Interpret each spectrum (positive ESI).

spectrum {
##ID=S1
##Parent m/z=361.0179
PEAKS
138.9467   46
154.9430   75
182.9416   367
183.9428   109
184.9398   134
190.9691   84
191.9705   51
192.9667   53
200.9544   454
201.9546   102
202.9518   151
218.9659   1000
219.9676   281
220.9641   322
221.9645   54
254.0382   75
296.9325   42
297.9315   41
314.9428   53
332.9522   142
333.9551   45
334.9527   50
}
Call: Reads as inorganic or metal-containing ion. RT 0.2 min.

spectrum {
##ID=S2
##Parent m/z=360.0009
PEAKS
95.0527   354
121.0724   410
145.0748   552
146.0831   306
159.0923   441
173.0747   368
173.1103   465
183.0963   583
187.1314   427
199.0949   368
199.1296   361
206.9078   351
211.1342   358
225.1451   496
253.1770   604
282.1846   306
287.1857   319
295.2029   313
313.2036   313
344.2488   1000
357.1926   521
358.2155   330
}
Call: Formula: undetermined. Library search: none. RT 0.6 min.

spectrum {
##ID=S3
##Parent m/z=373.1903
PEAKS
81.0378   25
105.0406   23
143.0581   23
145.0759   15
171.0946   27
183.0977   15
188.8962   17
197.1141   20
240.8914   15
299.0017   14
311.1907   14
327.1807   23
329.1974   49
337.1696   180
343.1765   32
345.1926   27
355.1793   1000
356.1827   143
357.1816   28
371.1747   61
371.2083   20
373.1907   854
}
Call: Losses from the precursor: H2O to 355.1793, 2 H2O to 337.1696. Tentative formulas, best first: C16H29N4O4S+, score 0.25. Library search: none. RT 0.6 min.

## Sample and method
Sample origin: Lobophytum sp.
Instrument: maXis
Material: soft coral extract
Dataset: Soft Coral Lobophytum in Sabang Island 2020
